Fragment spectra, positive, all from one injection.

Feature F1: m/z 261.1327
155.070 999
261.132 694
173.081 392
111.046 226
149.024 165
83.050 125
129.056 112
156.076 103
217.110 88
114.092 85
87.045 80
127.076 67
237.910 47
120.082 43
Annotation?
Probably not a sample metabolite as such: magnesium adduct ion, MgC12H19N3O2+. RT 1.7 min.

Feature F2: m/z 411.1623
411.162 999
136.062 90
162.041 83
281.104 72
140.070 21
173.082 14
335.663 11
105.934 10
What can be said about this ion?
C16H23N6O7+; most likely C16H22N6O7 as [M+H]+. No structure assigned. RT 1.7 min.
Chance of each structure for C16H22N6O7 [M+H]+: CCC1OC(n2cnc3c(NC(=O)NC(C(=O)O)C(C)O)ncnc32)C(O)C1O (in silico) (0.13); other (0.87)

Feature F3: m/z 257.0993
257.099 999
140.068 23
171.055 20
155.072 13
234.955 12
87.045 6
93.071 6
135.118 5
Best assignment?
The ion is C10H18NaO6+. This ion alone may not settle the call. RT 1.7 min.

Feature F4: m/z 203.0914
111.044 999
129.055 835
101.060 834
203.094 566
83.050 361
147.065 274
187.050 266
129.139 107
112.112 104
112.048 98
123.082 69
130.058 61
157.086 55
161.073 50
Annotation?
C9H15O5+; most likely C9H14O5 as [M+H]+. No structure assigned. RT 1.8 min.
Chance of each structure: 6-(2,3-dihydroxypropoxy)-6-oxohexanoic acid, O=C(O)CCCCC(=O)OCC(O)CO as [M+H-H2O]+ (0.09); 6-(oxiran-2-ylmethoxy)-6-oxohexanoic acid, O=C(O)CCCCC(=O)OCC1CO1 as [M+H]+ (0.03); O=C1CCCCC(=O)OCC(O)CO1 as [M+H]+ (in silico) (0.03); other (0.85)
Annotated peaks: 203.094 C9H15O5+ precursor; 157.086 C8H13O3+ (CH2O2 lost); 147.065 C6H11O4+ (C3H4O lost); 129.055 C6H9O3+ (C3H6O2 lost); 123.082 C8H11O+ (CH4O4 lost); 111.044 C6H7O2+ (C3H8O3 lost); 101.060 C5H9O2+ (C4H6O3 lost); 83.050 C5H7O+ (C4H8O4 lost)

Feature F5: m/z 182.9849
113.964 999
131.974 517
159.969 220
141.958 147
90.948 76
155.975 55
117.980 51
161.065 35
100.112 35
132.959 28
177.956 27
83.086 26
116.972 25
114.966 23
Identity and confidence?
Likely inorganic or metal-containing ion. RT 1.8 min.

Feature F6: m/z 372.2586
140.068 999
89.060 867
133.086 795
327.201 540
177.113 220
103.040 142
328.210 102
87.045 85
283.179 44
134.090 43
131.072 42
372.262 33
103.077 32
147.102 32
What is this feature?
C16H38NO8+; most likely C16H34O8 as [M+NH4]+. No structure assigned. A better scan would help confirm this. RT 1.8 min.
Chance of each structure for C16H34O8 [M+NH4]+: CCOCCOCCOCCOCCOCCOCCOCCO (0.16); other (0.84)
Annotated peaks: 372.262 C16H38NO8+ precursor; 327.201 C14H31O8+ (C2H7N lost); 177.113 C8H17O4+ (C8H21NO4 lost); 131.072 C6H11O3+; 103.040 C4H7O3+; 89.060 C4H9O2+; 87.045 C4H7O2+

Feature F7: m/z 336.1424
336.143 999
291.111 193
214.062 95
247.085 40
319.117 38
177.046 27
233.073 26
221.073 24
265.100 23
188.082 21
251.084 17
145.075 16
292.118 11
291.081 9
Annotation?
Ion formula probably C16H19N5NaO2+. A better scan would help confirm this. RT 1.8 min.
Annotated peaks: 336.143 C16H19N5NaO2+ precursor; 319.117 C16H16N4NaO2+ (NH3 lost); 251.084 C15H11N2O2+ (CH8N3Na lost); 233.073 C15H9N2O+ (CH10N3NaO lost); 221.073 C14H9N2O+ (C2H10N3NaO lost)

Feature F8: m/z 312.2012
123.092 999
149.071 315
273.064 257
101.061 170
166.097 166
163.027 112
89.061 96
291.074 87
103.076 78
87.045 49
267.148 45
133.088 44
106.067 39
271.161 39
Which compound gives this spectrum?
Ion formula probably C13H30NO7+. This spectrum alone may not be enough to confirm it. Some main peaks are unassigned, so the spectrum may be mixed. RT 1.8 min.

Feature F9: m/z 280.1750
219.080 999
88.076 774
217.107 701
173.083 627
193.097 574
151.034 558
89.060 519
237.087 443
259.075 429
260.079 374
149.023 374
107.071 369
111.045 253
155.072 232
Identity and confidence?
Ion formula probably C12H26NO6+. A better scan would help confirm this. Some main peaks are unassigned, so the spectrum may be mixed. RT 1.8 min.

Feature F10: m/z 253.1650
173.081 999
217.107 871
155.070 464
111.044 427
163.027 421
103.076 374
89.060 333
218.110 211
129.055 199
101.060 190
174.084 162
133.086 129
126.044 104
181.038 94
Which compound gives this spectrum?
[M+H]+ of C11H24O6; a weak lead is 2,5,8,11,14-Pentaoxahexadecan-16-ol, COCCOCCOCCOCCOCCO or something close to it. RT 1.9 min.
Chance of each structure for C11H24O6 [M+H]+: 2,5,8,11,14-Pentaoxahexadecan-16-ol, COCCOCCOCCOCCOCCO (0.27); other (0.73)
Annotated peaks: 129.055 C6H9O3+ (C5H16O3 lost); 111.044 C6H7O2+ (C5H18O4 lost); 103.076 C5H11O2+ (C6H14O4 lost); 101.060 C5H9O2+ (C6H16O4 lost); 89.060 C4H9O2+ (C7H16O4 lost)

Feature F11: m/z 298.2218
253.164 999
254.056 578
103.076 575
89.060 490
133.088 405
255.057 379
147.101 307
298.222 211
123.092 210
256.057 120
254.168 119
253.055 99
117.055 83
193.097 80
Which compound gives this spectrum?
Ion formula probably C13H32NO6+. A better scan would help confirm this. RT 1.9 min.
Annotated peaks: 298.222 C13H32NO6+ precursor; 253.164 C11H25O6+ (C2H7N lost); 147.101 C7H15O3+ (C6H17NO3 lost); 117.055 C5H9O3+ (C8H23NO3 lost); 103.076 C5H11O2+ (C8H21NO4 lost); 89.060 C4H9O2+

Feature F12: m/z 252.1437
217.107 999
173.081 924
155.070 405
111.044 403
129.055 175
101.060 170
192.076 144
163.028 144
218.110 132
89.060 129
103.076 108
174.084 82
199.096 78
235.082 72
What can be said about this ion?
[M+NH4]+ of C10H18O6; a weak lead is 6-[2-(2-hydroxyethoxy)ethoxy]-6-oxohexanoic acid, O=C(O)CCCCC(=O)OCCOCCO or something close to it. RT 1.9 min.
Chance of each structure for C10H18O6 [M+NH4]+: 6-[2-(2-hydroxyethoxy)ethoxy]-6-oxohexanoic acid, O=C(O)CCCCC(=O)OCCOCCO (0.41); bis(2-hydroxyethyl) hexanedioate, O=C(CCCCC(=O)OCCO)OCCO (0.22); bis(2-hydroxyethyl) 3-methylpentanedioate, CC(CC(=O)OCCO)CC(=O)OCCO (0.04); other (0.33)
Annotated peaks: 217.107 C10H17O5+ (H2O + NH3 lost); 199.096 C10H15O4+ (2 H2O + NH3 lost); 129.055 C6H9O3+ (C4H13NO3 lost); 111.044 C6H7O2+ (C4H15NO4 lost); 103.076 C5H11O2+ (C5H11NO4 lost); 101.060 C5H9O2+ (C5H13NO4 lost); 89.060 C4H9O2+ (C6H13NO4 lost)

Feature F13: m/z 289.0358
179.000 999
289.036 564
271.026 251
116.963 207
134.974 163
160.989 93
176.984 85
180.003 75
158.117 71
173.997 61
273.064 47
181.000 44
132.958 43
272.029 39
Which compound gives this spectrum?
Likely metal adduct ion. RT 1.9 min.

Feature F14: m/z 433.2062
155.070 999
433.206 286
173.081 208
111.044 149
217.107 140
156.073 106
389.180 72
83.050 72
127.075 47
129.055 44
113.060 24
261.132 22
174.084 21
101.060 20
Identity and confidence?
[M+H]+ of C20H32O10; best candidate, uncertain: 1,4,7,14,17,20-hexaoxacyclohexacosane-8,13,21,26-tetrone, O=C1CCCCC(=O)OCCOCCOC(=O)CCCCC(=O)OCCOCCO1. RT 1.9 min.
Chance of each structure for C20H32O10 [M+H]+: 1,4,7,14,17,20-hexaoxacyclohexacosane-8,13,21,26-tetrone, O=C1CCCCC(=O)OCCOCCOC(=O)CCCCC(=O)OCCOCCO1 (0.67); other (0.33)
Annotated peaks: 433.206 C20H33O10+ precursor; 389.180 C18H29O9+ (C2H4O lost); 217.107 C10H17O5+; 129.055 C6H9O3+; 127.075 C7H11O2+; 111.044 C6H7O2+; 83.050 C5H7O+

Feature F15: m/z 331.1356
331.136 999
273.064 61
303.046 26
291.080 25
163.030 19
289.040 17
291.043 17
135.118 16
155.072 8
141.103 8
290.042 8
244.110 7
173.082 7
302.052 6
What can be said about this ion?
Ion formula probably C13H24NaO8+. This ion alone may not settle the call. RT 1.9 min.

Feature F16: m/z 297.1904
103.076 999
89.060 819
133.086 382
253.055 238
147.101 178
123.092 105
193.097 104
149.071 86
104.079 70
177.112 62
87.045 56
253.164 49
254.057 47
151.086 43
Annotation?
[M+H]+ of C13H28O7; a weak lead is hexaethylene glycol monomethyl ether, COCCOCCOCCOCCOCCOCCO or something close to it. RT 2.0 min.
Chance of each structure for C13H28O7 [M+H]+: hexaethylene glycol monomethyl ether, COCCOCCOCCOCCOCCOCCO (0.44); other (0.56)
Annotated peaks: 253.164 C11H25O6+ (C2H4O lost); 177.112 C8H17O4+ (C5H12O3 lost); 147.101 C7H15O3+ (C6H14O4 lost); 103.076 C5H11O2+ (C8H18O5 lost); 89.060 C4H9O2+; 87.045 C4H7O2+

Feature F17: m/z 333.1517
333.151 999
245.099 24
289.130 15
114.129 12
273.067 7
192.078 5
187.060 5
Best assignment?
C13H26NaO8+; most likely C13H26O8 as [M+Na]+. No structure assigned. A better scan would help confirm this. RT 2.0 min.
Annotated peaks: 333.151 C13H26NaO8+ precursor; 245.099 C9H18NaO6+ (C4H8O2 lost); 187.060 C6H12NaO5+ (C7H14O3 lost)

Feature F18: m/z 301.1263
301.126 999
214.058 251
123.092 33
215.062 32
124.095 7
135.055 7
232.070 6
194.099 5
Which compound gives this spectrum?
[M+Na]+ of C12H22O7; a weak lead is O=C(CCCCC(=O)OCCOCCO)OCCO or something close to it. This ion alone may not settle the call. RT 2.0 min.

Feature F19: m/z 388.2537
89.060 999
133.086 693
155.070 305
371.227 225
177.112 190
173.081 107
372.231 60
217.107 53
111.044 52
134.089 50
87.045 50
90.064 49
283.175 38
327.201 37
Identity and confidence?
[M+NH4]+ of C16H34O9; best candidate, uncertain: Octaethylene glycol, OCCOCCOCCOCCOCCOCCOCCOCCO. RT 2.0 min.
Chance of each structure for C16H34O9 [M+NH4]+: Octaethylene glycol, OCCOCCOCCOCCOCCOCCOCCOCCO (0.54); other (0.46)
Annotated peaks: 371.227 C16H35O9+ (NH3 lost); 177.112 C8H17O4+; 111.044 C6H7O2+; 89.060 C4H9O2+; 87.045 C4H7O2+

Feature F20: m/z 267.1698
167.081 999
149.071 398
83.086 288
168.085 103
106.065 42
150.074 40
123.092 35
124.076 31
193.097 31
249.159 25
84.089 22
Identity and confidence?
Ion formula probably C14H23N2O3+. RT 2.0 min.
Annotated peaks: 167.081 C8H11N2O2+ (C6H12O lost); 149.071 C8H9N2O+ (C6H14O2 lost); 106.065 C7H8N+ (C7H15NO3 lost); 83.086 C6H11+ (C8H12N2O3 lost)

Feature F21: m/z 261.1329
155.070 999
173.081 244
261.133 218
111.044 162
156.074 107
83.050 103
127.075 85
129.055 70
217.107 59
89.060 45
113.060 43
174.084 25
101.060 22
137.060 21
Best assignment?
Probably not a sample metabolite as such: magnesium adduct ion, MgC12H19N3O2+. RT 2.1 min.

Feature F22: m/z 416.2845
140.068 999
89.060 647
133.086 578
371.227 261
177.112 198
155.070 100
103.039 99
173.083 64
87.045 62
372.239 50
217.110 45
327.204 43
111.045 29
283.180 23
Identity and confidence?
C18H42NO9+; most likely C18H38O9 as [M+NH4]+. No structure assigned. A better scan would help confirm this. RT 2.1 min.
Chance of each structure for C18H38O9 [M+NH4]+: 3,6,9,12,15,18,21,24-octaoxahexacosan-1-ol, CCOCCOCCOCCOCCOCCOCCOCCOCCO (0.30); other (0.70)
Annotated peaks: 371.227 C16H35O9+ (C2H7N lost); 327.204 C14H31O8+ (C4H11NO lost); 177.112 C8H17O4+; 103.039 C4H7O3+; 89.060 C4H9O2+; 87.045 C4H7O2+

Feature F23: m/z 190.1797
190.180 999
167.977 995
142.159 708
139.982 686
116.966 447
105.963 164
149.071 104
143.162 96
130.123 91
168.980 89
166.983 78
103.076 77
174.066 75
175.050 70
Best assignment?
C10H24NO2+; most likely C10H23NO2 as [M+H]+. No structure assigned. Some main peaks are unassigned, so the spectrum may be mixed. RT 2.1 min.

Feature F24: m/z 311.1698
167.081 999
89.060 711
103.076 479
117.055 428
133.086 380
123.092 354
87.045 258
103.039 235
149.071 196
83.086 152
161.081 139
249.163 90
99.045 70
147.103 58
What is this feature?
Ion formula probably C13H27O8+. RT 2.1 min.
Annotated peaks: 161.081 C7H13O4+ (C6H14O4 lost); 147.103 C7H15O3+ (C6H12O5 lost); 117.055 C5H9O3+ (C8H18O5 lost); 103.076 C5H11O2+; 103.039 C4H7O3+; 99.045 C5H7O2+; 89.060 C4H9O2+; 87.045 C4H7O2+; 83.086 C6H11+

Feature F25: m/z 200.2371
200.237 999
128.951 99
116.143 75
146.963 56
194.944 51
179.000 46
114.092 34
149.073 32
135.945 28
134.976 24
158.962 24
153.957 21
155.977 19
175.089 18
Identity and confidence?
Ion formula probably C13H30N+. RT 2.1 min.

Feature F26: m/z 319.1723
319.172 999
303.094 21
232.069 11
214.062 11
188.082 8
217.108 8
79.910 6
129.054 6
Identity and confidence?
Ion formula probably C13H28NaO7+. This ion alone may not settle the call. RT 2.2 min.

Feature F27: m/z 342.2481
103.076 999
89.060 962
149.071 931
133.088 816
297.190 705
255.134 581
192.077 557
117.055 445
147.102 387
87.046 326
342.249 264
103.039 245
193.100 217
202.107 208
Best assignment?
C15H36NO7+; most likely C15H32O7 as [M+NH4]+. No structure assigned. A better scan would help confirm this. RT 2.2 min.
Annotated peaks: 342.249 C15H36NO7+ precursor; 297.190 C13H29O7+ (C2H7N lost); 147.102 C7H15O3+ (C8H21NO4 lost); 117.055 C5H9O3+; 103.076 C5H11O2+; 103.039 C4H7O3+; 89.060 C4H9O2+; 87.046 C4H7O2+

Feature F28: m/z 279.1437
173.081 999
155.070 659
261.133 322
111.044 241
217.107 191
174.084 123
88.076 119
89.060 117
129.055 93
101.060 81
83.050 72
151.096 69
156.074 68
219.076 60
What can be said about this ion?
[M+H]+ of C12H22O7; a weak lead is O=C(CCCCC(=O)OCCOCCO)OCCO or something close to it. Class: Fatty Acyls. RT 2.2 min.
Chance of each structure for C12H22O7 [M+H]+: O=C(CCCCC(=O)OCCOCCO)OCCO (0.27); 6-[2-[2-(2-hydroxyethoxy)ethoxy]ethoxy]-6-oxohexanoic acid, O=C(O)CCCCC(=O)OCCOCCOCCO (0.03); other (0.70)
Annotated peaks: 261.133 C12H21O6+ (H2O lost); 217.107 C10H17O5+ (C2H6O2 lost); 151.096 C6H15O4+ (C6H8O3 lost); 129.055 C6H9O3+ (C6H14O4 lost); 111.044 C6H7O2+ (C6H16O5 lost); 101.060 C5H9O2+ (C7H14O5 lost); 89.060 C4H9O2+ (C8H14O5 lost); 83.050 C5H7O+ (C7H16O6 lost)

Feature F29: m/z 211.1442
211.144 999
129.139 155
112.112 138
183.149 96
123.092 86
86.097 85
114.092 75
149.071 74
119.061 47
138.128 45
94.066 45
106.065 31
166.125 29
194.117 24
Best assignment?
C11H19N2O2+; most likely C11H18N2O2 as [M+H]+. No structure assigned. RT 2.2 min.
Chance of each structure for C11H18N2O2 [M+H]+: Cyclo(proline-leucine), CC(C)CC1NC(=O)C2CCCN2C1=O (0.15); other (0.85)
Annotated peaks: 211.144 C11H19N2O2+ precursor; 194.117 C11H16NO2+ (NH3 lost); 183.149 C10H19N2O+ (CO lost); 166.125 C10H16NO+ (CH3NO lost); 149.071 C8H9N2O+ (C3H10O lost); 138.128 C9H16N+ (C2H3NO2 lost); 129.139 C7H17N2+ (C4H2O2 lost); 123.092 C7H11N2+ (C4H8O2 lost); 114.092 C6H12NO+ (C5H7NO lost); 112.112 C7H14N+ (C4H5NO2 lost); 106.065 C7H8N+ (C4H11NO2 lost); 94.066 C6H8N+ (C5H11NO2 lost); 86.097 C5H12N+ (C6H7NO2 lost)

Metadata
Organism or sample type: Homo sapiens
Instrument: Q Exactive
Preparation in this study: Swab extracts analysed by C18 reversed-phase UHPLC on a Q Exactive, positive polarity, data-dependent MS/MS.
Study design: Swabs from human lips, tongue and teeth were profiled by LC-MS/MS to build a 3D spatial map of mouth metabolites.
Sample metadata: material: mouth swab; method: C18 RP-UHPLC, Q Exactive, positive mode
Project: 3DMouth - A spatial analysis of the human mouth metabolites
